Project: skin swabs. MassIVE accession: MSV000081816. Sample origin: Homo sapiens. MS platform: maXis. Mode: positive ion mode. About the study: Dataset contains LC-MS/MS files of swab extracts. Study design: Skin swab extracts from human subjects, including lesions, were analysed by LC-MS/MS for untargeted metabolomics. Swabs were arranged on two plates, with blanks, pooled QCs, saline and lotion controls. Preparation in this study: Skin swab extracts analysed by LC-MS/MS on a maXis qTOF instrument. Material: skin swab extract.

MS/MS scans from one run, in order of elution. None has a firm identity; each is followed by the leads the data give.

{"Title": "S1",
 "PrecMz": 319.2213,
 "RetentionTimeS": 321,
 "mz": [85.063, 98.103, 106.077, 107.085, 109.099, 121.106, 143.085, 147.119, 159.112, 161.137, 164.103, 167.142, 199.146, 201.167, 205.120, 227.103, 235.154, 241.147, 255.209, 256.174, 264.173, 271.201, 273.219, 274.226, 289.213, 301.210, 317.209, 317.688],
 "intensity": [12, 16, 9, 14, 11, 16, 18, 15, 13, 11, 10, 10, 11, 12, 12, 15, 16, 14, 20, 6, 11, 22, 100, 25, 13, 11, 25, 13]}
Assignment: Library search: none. Tentative formulas, best first: C15H31N2O5+ (65% of fragment height). The first would be C15H30N2O5 as [M+H]+. If C15H31N2O5+: fragments: 301.210 C15H29N2O4+, 289.213 C14H29N2O4+, 273.219 C14H29N2O3+, 271.201 C14H27N2O3+, 255.209 C14H27N2O2+, 235.154 C11H23O5+, 199.146 C10H19N2O2+, 167.142 C11H19O+, 159.112 C7H15N2O2+, 143.085 C11H11+, 107.085 C8H11+, 85.063 C5H9O+. Neutral losses: H2O to 301.210, CH2O to 289.213.

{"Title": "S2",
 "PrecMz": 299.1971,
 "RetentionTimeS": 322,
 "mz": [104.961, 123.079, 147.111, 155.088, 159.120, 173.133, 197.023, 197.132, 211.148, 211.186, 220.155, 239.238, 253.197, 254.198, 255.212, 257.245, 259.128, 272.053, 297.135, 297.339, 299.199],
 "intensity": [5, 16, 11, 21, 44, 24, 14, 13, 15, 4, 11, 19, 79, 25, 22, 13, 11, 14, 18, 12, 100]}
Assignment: The ion is C20H27O2+. A better scan would help confirm this.

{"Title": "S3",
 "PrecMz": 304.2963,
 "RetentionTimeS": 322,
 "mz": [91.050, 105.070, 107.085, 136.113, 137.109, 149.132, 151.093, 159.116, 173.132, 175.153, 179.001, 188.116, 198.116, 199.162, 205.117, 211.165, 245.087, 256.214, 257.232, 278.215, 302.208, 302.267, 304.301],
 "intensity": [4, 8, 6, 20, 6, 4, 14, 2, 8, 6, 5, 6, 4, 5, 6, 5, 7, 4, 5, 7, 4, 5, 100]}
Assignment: Tentative composition C21H38N+. A better scan would help confirm this.

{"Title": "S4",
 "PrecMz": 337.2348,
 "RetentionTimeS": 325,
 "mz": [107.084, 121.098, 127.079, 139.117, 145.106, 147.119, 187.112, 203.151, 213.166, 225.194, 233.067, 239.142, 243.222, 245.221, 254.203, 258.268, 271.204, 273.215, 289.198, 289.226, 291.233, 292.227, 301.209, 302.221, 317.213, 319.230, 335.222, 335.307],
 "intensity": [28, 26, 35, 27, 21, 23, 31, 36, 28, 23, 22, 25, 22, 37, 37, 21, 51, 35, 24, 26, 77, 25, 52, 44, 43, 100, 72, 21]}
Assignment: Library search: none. Tentative formulas, best first: C20H33O4+ (51% of fragment height).

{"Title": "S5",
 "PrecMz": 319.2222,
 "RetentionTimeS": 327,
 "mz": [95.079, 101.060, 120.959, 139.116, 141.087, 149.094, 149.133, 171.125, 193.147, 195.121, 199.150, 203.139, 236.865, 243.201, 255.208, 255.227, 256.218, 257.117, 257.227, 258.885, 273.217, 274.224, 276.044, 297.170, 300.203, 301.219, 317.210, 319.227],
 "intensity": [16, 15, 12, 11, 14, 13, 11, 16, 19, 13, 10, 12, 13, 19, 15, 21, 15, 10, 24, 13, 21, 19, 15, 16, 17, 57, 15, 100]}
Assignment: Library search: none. No confident formula. Neutral losses: CH2O2 to 273.217, CH2O2 + H2O to 255.208.

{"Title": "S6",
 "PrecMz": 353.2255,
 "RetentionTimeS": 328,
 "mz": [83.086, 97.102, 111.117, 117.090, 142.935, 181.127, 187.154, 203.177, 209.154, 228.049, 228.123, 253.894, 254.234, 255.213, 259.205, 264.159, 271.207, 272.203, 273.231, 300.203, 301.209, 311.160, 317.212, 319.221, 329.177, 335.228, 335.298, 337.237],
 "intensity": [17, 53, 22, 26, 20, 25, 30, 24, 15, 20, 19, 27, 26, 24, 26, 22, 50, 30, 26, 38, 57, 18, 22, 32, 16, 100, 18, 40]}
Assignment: Tentative composition C22H29N2O2+. A better scan would help confirm this. Much of the strong signal is not assigned to this ion.

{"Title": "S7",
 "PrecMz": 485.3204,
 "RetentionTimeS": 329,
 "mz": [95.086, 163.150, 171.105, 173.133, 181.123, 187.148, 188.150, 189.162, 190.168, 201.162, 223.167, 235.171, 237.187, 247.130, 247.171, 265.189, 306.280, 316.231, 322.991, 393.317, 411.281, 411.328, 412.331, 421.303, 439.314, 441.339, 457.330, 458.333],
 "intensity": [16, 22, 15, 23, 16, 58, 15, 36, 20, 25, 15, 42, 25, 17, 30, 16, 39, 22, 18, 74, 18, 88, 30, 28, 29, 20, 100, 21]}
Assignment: The ion is C30H45O5+. A better scan would help confirm this.
Peak assignments: m/z 95.086 C7H11+ | m/z 173.133 C13H17+ | m/z 181.123 C11H17O2+ | m/z 187.148 C14H19+ | m/z 189.162 C14H21+ | m/z 201.162 C15H21+ | m/z 223.167 C14H23O2+ | m/z 235.171 C15H23O2+ | m/z 237.187 C15H25O2+ | m/z 247.130 C15H19O3+ | m/z 247.171 C16H23O2+ | m/z 393.317 C28H41O+ (C2H4O4 lost) | m/z 411.328 C28H43O2+ (C2H2O3 lost) | m/z 441.339 C29H45O3+ (CO2 lost) | m/z 457.330 C29H45O4+ (CO lost)

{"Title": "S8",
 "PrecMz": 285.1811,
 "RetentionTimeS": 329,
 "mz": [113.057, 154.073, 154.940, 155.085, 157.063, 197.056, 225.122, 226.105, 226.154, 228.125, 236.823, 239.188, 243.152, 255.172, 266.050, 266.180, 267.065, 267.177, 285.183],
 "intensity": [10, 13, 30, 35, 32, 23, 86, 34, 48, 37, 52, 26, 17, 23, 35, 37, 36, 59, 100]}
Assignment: Tentative composition C19H25O2+. A better scan would help confirm this. Much of the strong signal is not assigned to this ion.

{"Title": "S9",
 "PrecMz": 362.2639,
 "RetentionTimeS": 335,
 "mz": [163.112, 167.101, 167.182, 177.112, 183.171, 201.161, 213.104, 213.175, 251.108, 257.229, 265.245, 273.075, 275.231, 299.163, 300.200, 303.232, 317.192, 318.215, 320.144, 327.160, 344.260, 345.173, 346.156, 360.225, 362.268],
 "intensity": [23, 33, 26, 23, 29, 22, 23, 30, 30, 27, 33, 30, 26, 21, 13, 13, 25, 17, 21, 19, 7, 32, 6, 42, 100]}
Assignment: Tentative composition C22H36NO3+. A better scan would help confirm this. Much of the strong signal is not assigned to this ion.

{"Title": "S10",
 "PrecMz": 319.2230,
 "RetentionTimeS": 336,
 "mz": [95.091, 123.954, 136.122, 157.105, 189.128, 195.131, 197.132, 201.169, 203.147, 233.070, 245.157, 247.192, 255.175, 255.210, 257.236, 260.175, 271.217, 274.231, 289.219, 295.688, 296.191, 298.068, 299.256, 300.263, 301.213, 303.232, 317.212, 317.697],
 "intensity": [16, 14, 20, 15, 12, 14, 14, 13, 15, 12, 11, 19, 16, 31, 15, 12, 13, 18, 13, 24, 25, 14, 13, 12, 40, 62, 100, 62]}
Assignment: The ion is C20H31O3+. A better scan would help confirm this.

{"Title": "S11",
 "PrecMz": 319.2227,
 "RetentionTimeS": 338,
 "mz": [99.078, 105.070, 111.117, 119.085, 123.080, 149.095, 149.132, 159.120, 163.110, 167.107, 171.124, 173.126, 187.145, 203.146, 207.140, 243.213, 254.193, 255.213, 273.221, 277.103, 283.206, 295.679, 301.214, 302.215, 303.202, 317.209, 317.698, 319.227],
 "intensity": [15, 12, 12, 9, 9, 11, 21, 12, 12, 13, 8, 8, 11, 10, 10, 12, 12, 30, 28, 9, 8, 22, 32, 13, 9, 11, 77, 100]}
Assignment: The ion is C20H31O3+. A better scan would help confirm this.

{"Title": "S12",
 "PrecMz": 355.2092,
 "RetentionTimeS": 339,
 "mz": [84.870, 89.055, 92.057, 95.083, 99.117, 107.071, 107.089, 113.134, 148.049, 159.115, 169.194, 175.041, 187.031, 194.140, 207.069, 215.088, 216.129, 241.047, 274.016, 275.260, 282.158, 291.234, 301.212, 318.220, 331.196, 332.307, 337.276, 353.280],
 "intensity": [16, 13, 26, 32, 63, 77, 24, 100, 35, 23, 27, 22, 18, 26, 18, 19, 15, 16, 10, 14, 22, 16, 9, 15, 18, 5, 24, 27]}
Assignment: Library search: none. No confident formula. By mass alone: 169.194 C12H25+, 113.134 C8H17+, 99.117 C7H15+.

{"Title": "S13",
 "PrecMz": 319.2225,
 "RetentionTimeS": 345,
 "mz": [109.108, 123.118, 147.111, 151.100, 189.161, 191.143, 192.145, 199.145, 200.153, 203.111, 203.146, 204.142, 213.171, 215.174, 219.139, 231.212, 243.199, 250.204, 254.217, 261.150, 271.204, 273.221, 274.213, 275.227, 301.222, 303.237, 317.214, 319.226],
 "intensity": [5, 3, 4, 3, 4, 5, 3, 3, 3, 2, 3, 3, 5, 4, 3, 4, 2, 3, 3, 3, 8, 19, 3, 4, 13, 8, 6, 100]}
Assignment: The ion is C20H31O3+. A better scan would help confirm this.

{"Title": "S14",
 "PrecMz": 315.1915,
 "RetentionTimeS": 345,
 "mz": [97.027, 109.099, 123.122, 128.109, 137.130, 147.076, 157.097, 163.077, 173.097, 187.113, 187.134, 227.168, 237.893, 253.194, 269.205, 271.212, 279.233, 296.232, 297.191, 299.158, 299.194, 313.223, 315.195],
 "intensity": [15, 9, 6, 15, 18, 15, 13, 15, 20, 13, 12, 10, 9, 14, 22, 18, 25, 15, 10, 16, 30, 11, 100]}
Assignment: Tentative composition C20H27O3+. A better scan would help confirm this.

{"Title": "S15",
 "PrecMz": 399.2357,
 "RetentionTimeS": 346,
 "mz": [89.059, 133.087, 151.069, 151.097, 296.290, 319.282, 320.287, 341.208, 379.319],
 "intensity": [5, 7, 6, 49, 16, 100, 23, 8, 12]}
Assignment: C18H39O7S+; most likely C18H38O7S as [M+H]+. No structure assigned. Class: Organic sulfuric acids and derivatives. A better scan would help confirm this.
Peak assignments: m/z 89.059 C4H9O2+ | m/z 133.087 C6H13O3+ | m/z 151.097 C6H15O4+ | m/z 319.282 C18H39O4+ (SO3 lost)
Structure candidates for C18H38O7S [M+H]+, most likely first: 0.45 2-[2-(2-dodecoxyethoxy)ethoxy]ethyl hydrogen sulfate, CCCCCCCCCCCCOCCOCCOCCOS(=O)(=O)O | 0.55 something else
